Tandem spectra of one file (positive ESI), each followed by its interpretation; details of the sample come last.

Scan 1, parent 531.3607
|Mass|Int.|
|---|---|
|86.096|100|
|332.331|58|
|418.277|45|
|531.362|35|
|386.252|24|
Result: Tentative formulas, best first: C31H51N2O3S+ (score 0.79, explains 100%). Top candidate: [M+H]+ of C31H50N2O3S. Under C31H51N2O3S+: fragment formulas: 418.277 C25H40NO2S+, 386.252 C24H36NOS+, 332.331 C23H42N+, 86.096 C5H12N+. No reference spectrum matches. Retention time: 7.7 min.

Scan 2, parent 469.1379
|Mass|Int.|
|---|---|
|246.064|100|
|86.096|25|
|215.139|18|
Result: Likely phenazine-1-carboxamide, NC(=O)c1cccc2nc3ccccc3nc12 (C13H9N3O, [2M+Na]+). Class: Diazanaphthalenes. This ion alone may not settle the call. Retention time: 3.0 min.
Assigned peaks: m/z 246.064 C13H9N3NaO+

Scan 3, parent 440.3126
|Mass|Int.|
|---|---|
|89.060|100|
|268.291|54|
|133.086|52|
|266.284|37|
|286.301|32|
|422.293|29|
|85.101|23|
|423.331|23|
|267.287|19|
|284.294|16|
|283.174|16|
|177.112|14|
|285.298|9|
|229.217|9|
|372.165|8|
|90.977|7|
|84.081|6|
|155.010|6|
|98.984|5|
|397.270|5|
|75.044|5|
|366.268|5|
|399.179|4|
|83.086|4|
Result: Best ion formula, uncertain: C26H43NNaO3+. This ion alone may not settle the call. Retention time: 5.1 min.
Assigned peaks: m/z 75.044 C3H7O2+ | m/z 83.086 C6H11+ | m/z 84.081 C5H10N+ | m/z 85.101 C6H13+ | m/z 229.217 C14H29O2+ | m/z 266.284 C18H36N+ | m/z 284.294 C18H38NO+ | m/z 397.270 C24H38NaO3+ (loss of C2H5N)

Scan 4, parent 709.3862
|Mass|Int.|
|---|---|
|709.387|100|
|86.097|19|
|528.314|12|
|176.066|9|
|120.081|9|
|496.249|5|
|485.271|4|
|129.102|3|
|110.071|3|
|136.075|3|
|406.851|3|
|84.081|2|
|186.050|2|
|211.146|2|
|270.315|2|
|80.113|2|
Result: Low-mass fragments fit 129.102 C6H13N2O+, 120.081 C8H10N+, 110.071 C5H8N3+, 86.097 C5H12N+, 84.081 C5H10N+. Often a marker: 120.081 (phenylalanine immonium), 86.097 (leucine or isoleucine immonium); isomers are possible. No confident formula. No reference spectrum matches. Retention time: 3.3 min.

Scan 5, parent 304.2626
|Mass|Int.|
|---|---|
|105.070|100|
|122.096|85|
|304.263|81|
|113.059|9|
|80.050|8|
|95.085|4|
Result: Likely Phenylethylamide 303.3, CCCCCCCCCCCC(=O)NCCc1ccccc1 or a close isomer (C20H33NO, [M+H]+). Class: Fatty Acyls. Retention time: 6.0 min.
Possible structures for C20H33NO [M+H]+ (probability): 0.78 Phenylethylamide 303.3, CCCCCCCCCCCC(=O)NCCc1ccccc1 | 0.22 not listed
Assigned peaks: m/z 80.050 C5H6N+ | m/z 95.085 C7H11+ | m/z 105.070 C8H9+ | m/z 122.096 C8H12N+ | m/z 304.263 C20H34NO+ precursor

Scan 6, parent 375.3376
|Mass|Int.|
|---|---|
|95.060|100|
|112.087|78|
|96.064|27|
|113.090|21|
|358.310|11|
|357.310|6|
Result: The ion is C24H43N2O+. A better scan would help confirm this. Retention time: 4.9 min.

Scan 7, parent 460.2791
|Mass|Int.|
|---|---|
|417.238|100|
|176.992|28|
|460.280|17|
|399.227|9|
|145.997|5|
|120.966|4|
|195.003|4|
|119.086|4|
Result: A weak lead: LPE O-16:1, C21H44NO6P, [M+Na]+. Retention time: 5.1 min.
Assigned peaks: m/z 119.086 C9H11+ | m/z 145.997 C2H6NNaO3P+ | m/z 176.992 C3H7NaO5P+ | m/z 195.003 C3H9NaO6P+ | m/z 399.227 C19H37NaO5P+ (loss of C2H7NO) | m/z 417.238 C19H39NaO6P+ (loss of C2H5N) | m/z 460.280 C21H44NNaO6P+ precursor

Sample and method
Organism: Homo sapiens
Acquired on: Q Exactive
Preparation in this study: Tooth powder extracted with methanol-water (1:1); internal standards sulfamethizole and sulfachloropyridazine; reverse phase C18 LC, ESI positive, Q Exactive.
Material: tooth powder
Clinical group: no disease reported
Method: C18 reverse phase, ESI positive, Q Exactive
Extract: methanol-water (1:1)
Dataset: phase2 1000 teeth
Accession: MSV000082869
